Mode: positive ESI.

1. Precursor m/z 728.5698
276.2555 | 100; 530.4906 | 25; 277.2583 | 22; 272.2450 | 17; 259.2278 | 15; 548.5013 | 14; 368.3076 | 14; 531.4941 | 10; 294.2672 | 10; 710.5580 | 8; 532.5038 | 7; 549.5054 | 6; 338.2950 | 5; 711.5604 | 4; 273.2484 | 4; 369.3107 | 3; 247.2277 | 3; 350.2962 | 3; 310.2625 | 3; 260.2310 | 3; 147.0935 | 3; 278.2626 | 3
Ion formula probably C41H78NO9+. This scan alone may not settle the call. tR 7.1 min.

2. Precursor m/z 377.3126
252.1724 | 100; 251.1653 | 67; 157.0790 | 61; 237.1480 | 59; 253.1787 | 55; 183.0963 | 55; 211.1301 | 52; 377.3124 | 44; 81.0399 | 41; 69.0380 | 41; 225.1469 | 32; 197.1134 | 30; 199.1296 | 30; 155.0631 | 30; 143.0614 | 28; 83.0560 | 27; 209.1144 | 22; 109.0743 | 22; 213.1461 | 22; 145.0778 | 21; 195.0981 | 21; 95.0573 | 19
Unassigned. tR 7.3 min.

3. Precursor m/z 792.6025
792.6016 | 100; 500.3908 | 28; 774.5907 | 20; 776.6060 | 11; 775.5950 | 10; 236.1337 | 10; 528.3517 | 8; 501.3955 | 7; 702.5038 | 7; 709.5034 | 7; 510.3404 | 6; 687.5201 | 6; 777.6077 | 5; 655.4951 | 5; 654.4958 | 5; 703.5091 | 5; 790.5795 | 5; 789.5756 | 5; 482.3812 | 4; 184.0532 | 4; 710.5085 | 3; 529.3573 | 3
Losses from the precursor: H2O to 774.5907. tR 7.2 min.

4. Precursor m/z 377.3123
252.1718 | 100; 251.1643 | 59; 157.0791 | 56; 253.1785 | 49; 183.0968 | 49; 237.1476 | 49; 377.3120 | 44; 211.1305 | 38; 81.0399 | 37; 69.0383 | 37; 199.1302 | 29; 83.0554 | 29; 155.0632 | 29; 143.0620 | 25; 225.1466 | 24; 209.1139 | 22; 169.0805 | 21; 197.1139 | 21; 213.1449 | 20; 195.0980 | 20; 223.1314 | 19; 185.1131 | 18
No confident match or formula. tR 7.3 min.

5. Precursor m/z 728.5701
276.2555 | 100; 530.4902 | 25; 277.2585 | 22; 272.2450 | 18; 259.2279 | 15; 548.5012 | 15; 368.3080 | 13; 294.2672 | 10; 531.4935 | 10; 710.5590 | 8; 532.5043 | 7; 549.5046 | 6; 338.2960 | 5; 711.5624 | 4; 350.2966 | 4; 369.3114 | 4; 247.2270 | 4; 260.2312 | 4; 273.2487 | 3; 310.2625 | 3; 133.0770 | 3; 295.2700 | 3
Ion formula probably C41H78NO9+. This scan alone may not settle the call. tR 7.1 min.

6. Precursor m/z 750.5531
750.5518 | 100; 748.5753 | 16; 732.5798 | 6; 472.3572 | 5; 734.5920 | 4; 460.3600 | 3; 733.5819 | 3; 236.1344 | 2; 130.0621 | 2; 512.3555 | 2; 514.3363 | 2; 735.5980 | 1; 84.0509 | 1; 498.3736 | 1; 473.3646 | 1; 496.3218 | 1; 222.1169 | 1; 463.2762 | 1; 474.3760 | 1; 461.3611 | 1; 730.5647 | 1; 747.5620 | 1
Ion formula probably C43H76NO9+. This scan alone may not settle the call. tR 7.1 min.

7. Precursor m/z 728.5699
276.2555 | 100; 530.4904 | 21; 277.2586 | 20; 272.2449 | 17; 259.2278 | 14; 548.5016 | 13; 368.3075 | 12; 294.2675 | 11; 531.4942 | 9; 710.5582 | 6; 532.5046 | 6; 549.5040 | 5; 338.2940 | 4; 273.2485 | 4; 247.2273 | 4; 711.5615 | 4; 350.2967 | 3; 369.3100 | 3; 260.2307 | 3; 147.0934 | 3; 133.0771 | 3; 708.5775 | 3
Ion formula probably C41H78NO9+. This scan alone may not settle the call. tR 7.2 min.

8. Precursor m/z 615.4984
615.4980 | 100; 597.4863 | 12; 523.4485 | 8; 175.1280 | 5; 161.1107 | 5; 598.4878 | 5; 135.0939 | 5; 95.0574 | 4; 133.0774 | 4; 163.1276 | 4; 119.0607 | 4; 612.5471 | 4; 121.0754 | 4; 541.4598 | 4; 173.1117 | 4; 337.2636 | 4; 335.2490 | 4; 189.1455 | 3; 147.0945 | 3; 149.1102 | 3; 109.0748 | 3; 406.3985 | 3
Losses from the precursor: H2O to 597.4863. Small ions: 121.0754 C7H9N2+, 119.0607 C7H7N2+. tR 7.2 min.

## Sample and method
Sample origin: Suillellus amygdalinus
Acquired on: impact HD
Study design: Wild mushroom fruiting bodies collected at a regional mushroom festival were profiled by untargeted LC-MS/MS to catalogue their metabolites. Samples are many different species with no treatment groups; blanks and QC runs are included.
Material: mushroom fruiting body tissue
Setting: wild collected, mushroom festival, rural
Extract: methanol
Data set: Mount Pisgah Mushrooms 2019 Samples
Repository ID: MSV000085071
